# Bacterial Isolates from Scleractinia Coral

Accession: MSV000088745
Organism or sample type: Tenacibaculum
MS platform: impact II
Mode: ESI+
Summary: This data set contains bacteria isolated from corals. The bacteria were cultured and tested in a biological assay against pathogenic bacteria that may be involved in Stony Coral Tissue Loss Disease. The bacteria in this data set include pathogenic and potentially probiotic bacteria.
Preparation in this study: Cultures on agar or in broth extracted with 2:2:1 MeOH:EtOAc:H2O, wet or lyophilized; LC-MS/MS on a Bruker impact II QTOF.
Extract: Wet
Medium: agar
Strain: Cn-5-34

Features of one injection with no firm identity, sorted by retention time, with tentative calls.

{"Title": "F1", "Precursor": 599.5005, "RtS": 1096, "moz": [70.0649,115.0867,159.0766,599.4984], "abundance": [2580,9999,377,8744], "annotation": ["C4H8N+","C5H11N2O+","","C34H67N2O6+ precursor"]}
ID: Tentative composition C34H67N2O6+. Likely class: Carboxylic acids and derivatives. A better scan would help confirm this. (p = 0.88)

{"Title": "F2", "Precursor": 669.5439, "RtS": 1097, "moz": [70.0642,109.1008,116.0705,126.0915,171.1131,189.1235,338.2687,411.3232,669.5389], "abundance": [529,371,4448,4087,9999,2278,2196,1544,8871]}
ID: Small ions: 126.0915 C7H12NO+, 116.0705 C5H10NO2+, 70.0642 C4H8N+. Ranked ion formulas (unconfirmed): C38H73N2O7+ (score 0.13, explains 100%).

{"Title": "F3", "Precursor": 599.4993, "RtS": 1098, "moz": [70.0650,115.0867,159.0762,599.4979], "abundance": [2683,9999,330,7372], "annotation": ["C4H8N+","C5H11N2O+","","C34H67N2O6+ precursor"]}
ID: Tentative composition C34H67N2O6+. Likely class: Carboxylic acids and derivatives. A better scan would help confirm this. (p = 0.86)

{"Title": "F4", "Precursor": 599.5010, "RtS": 1099, "moz": [70.0649,97.0755,115.0867,133.0969,338.2696,599.4985], "abundance": [2810,334,9999,709,918,6069], "annotation": ["C4H8N+","","C5H11N2O+","C5H13N2O2+","C20H36NO3+","C34H67N2O6+ precursor"]}
ID: Tentative composition C34H67N2O6+. A better scan would help confirm this. (p = 0.69)

{"Title": "F5", "Precursor": 625.5168, "RtS": 1101, "moz": [70.0648,84.0808,95.0858,109.1019,115.0866,121.1012,129.1022,133.0980,147.1135,350.2695,625.5128], "abundance": [2844,2842,451,250,9999,210,2226,1017,1273,669,5395], "annotation": ["C4H8N+","C5H10N+","C7H11+","","C5H11N2O+","","C6H13N2O+","C5H13N2O2+","C6H15N2O2+","C21H36NO3+","C36H69N2O6+ precursor"]}
ID: C36H69N2O6+; most likely C36H68N2O6 as [M+H]+. No structure assigned. Likely class: Carboxylic acids and derivatives. (p = 0.89)

{"Title": "F6", "Precursor": 625.5154, "RtS": 1104, "moz": [70.0648,84.0808,109.1020,115.0869,129.1028,147.1136,350.2699,625.5143], "abundance": [2671,2863,378,9999,2074,1043,985,7582], "annotation": ["C4H8N+","C5H10N+","","C5H11N2O+","C6H13N2O+","C6H15N2O2+","C21H36NO3+","C36H69N2O6+ precursor"]}
ID: C36H69N2O6+; most likely C36H68N2O6 as [M+H]+. No structure assigned. Likely class: Carboxylic acids and derivatives. (p = 0.89)

{"Title": "F7", "Precursor": 625.5175, "RtS": 1106, "moz": [70.0647,84.0808,109.1006,115.0868,129.1022,147.1137,350.2710,625.5132], "abundance": [2776,2837,368,9999,2243,961,743,5209], "annotation": ["C4H8N+","C5H10N+","","C5H11N2O+","C6H13N2O+","C6H15N2O2+","C21H36NO3+","C36H69N2O6+ precursor"]}
ID: C36H69N2O6+; most likely C36H68N2O6 as [M+H]+. No structure assigned. Likely class: Carboxylic acids and derivatives. (p = 0.89)

{"Title": "F8", "Precursor": 338.3431, "RtS": 1131, "moz": [69.0699,83.0857,95.0855,97.1015,107.0860,114.0916,135.1173,321.3157,338.3421], "abundance": [723,1222,537,1099,541,455,398,1828,9999], "annotation": ["C5H9+","C6H11+","C7H11+","C7H13+","C8H11+","C6H12NO+","C10H15+","C22H41O+ (NH3 lost)","C22H44NO+ precursor"]}
ID: C22H44NO+; most likely C22H43NO as [M+H]+. No structure assigned. (p = 0.93)

{"Title": "F9", "Precursor": 629.5123, "RtS": 1139, "moz": [68.0494,85.0762,114.0553,131.0821,149.0929,353.2824,629.5106], "abundance": [1208,987,3264,9999,434,990,5380], "annotation": ["C4H6N+","C4H9N2+","C5H8NO2+","C5H11N2O2+","C5H13N2O3+","","C35H69N2O7+ precursor"]}
ID: Tentative composition C35H69N2O7+. (p = 0.54)

{"Title": "F10", "Precursor": 338.3427, "RtS": 1149, "moz": [69.0693,83.0857,95.0855,97.1015,109.1013,114.0916,125.0960,128.1070,142.1227,184.1695,303.3048,321.3156,338.3419], "abundance": [709,1720,1211,1333,665,742,472,536,305,299,751,2029,9999], "annotation": ["C5H9+","C6H11+","C7H11+","C7H13+","C8H13+","C6H12NO+","C8H13O+","C7H14NO+","C8H16NO+ (C14H28 lost)","C11H22NO+ (C11H22 lost)","C22H39+ (H2O + NH3 lost)","C22H41O+ (NH3 lost)","C22H44NO+ precursor"]}
ID: A weak lead: FA 22:1 amide, C22H43NO, [M+H]+. (p = 0.53)

{"Title": "F11", "Precursor": 338.3430, "RtS": 1149, "moz": [69.0695,83.0854,95.0854,97.1014,109.1012,114.0916,125.0960,135.1174,142.1227,240.2321,321.3157,338.3414], "abundance": [1005,2032,966,1671,804,851,441,594,412,262,2119,9999], "annotation": ["C5H9+","C6H11+","C7H11+","C7H13+","C8H13+","C6H12NO+","C8H13O+","C10H15+","C8H16NO+ (C14H28 lost)","C15H30NO+ (C7H14 lost)","C22H41O+ (NH3 lost)","C22H44NO+ precursor"]}
ID: A weak lead: FA 22:1 amide, C22H43NO, [M+H]+. (p = 0.53)

{"Title": "F12", "Precursor": 629.5094, "RtS": 1151, "moz": [68.0492,85.0762,114.0549,131.0817,149.0924,353.2808,629.5081], "abundance": [1026,1195,3637,9999,413,962,7572], "annotation": ["C4H6N+","C4H9N2+","C5H8NO2+","C5H11N2O2+","C5H13N2O3+","C20H37N2O3+","C35H69N2O7+ precursor"]}
ID: Tentative composition C35H69N2O7+. (p = 0.54)

{"Title": "F13", "Precursor": 629.5094, "RtS": 1152, "moz": [68.0494,114.0551,131.0816,149.0925,353.2800,629.5091], "abundance": [1318,3396,9999,532,1178,7455], "annotation": ["C4H6N+","C5H8NO2+","C5H11N2O2+","C5H13N2O3+","C20H37N2O3+","C35H69N2O7+ precursor"]}
ID: Tentative composition C35H69N2O7+. (p = 0.54)

{"Title": "F14", "Precursor": 629.5087, "RtS": 1153, "moz": [68.0494,85.0762,97.1012,114.0551,115.0864,131.0817,149.0931,223.2067,353.2805,629.5074], "abundance": [1092,1286,266,3200,422,9999,513,338,763,4973], "annotation": ["C4H6N+","C4H9N2+","","C5H8NO2+","C5H11N2O+","C5H11N2O2+","","","C20H37N2O3+","C35H69N2O7+ precursor"]}
ID: Tentative composition C35H69N2O7+. (p = 0.54)

{"Title": "F15", "Precursor": 629.5096, "RtS": 1165, "moz": [68.0491,85.0762,97.1009,109.1012,114.0551,115.0869,131.0819,149.0931,157.0609,223.2075,335.2685,353.2807,371.2917,629.5093], "abundance": [1266,1216,192,191,3359,314,9999,445,240,213,331,1174,397,6860], "annotation": ["C4H6N+","C4H9N2+","","","C5H8NO2+","","C5H11N2O2+","","","","","C20H37N2O3+","","C35H69N2O7+ precursor"]}
ID: Tentative composition C35H69N2O7+. (p = 0.54)

{"Title": "F16", "Precursor": 629.5114, "RtS": 1165, "moz": [68.0492,85.0760,97.1016,109.1018,114.0552,115.0860,131.0819,149.0930,157.0607,335.2707,353.2813,371.2921,629.5098], "abundance": [951,1069,195,163,3261,206,9999,545,267,251,1204,384,7411], "annotation": ["C4H6N+","C4H9N2+","","","C5H8NO2+","","C5H11N2O2+","C5H13N2O3+","","","C20H37N2O3+","","C35H69N2O7+ precursor"]}
ID: Tentative composition C35H69N2O7+. (p = 0.54)

{"Title": "F17", "Precursor": 629.5104, "RtS": 1166, "moz": [68.0494,85.0759,97.1016,109.1016,114.0552,115.0864,131.0817,149.0920,157.0614,223.2064,335.2678,353.2808,371.2903,629.5092], "abundance": [1300,1073,218,188,3239,249,9999,481,242,278,278,941,264,4814], "annotation": ["C4H6N+","C4H9N2+","","","C5H8NO2+","","C5H11N2O2+","C5H13N2O3+","","","","C20H37N2O3+","","C35H69N2O7+ precursor"]}
ID: Tentative composition C35H69N2O7+. (p = 0.54)

{"Title": "F18", "Precursor": 639.5311, "RtS": 1166, "moz": [70.0649,95.0856,106.0502,109.1017,115.0866,116.0708,133.0975,145.0607,159.0765,235.2064,292.2285,317.2970,364.2853,381.3117,619.4674,639.5294], "abundance": [2458,473,444,385,9999,2492,745,518,521,208,646,151,1244,427,133,7201], "annotation": ["C4H8N+","C7H11+","C3H8NO3+","","C5H11N2O+","C5H10NO2+","C5H13N2O2+","C5H9N2O3+","C6H11N2O3+","","C18H30NO2+","","C22H38NO3+","C22H41N2O3+","","C37H71N2O6+ precursor"]}
ID: C37H71N2O6+; most likely C37H70N2O6 as [M+H]+. No structure assigned. A better scan would help confirm this. (p = 0.85)

{"Title": "F19", "Precursor": 625.4776, "RtS": 1175, "moz": [68.0493,85.0762,95.0857,97.1012,106.0502,109.1013,114.0554,121.1017,131.0818,145.0612,149.1328,163.0716,223.2064,252.2333,280.2280,328.2491,353.2814,385.2710,607.4673,623.0345], "abundance": [1340,1034,590,644,2605,956,3576,684,9999,3884,736,511,2367,2900,4150,519,1009,1166,1237,828], "annotation": ["C4H6N+","C4H9N2+","C7H11+","C7H13+","C3H8NO3+","C8H13+","C5H8NO2+","C9H13+","C5H11N2O2+","C5H9N2O3+","C11H17+","C5H11N2O4+","C15H27O+","C16H30NO+","C17H30NO2+","C18H34NO4+","C20H37N2O3+","C20H37N2O5+","C35H63N2O6+ (H2O lost)",""]}
ID: C35H65N2O7+; most likely C35H64N2O7 as [M+H]+. No structure assigned. A better scan would help confirm this. (p = 0.79).
Possible structures for C35H64N2O7 [M+H]+ (probability): 13% CCCCCC=CCCCCCCCC(=O)OC(CCCCCCC)CCCCCCC(=O)NCC(=O)NC(CO)C(=O)O | 7% CC(C)CCCCCCCC=CCCC(=O)OC(CCCCCCCCCC(C)C)CC(=O)NCC(=O)NC(CO)C(=O)O (in silico) | 80% something else
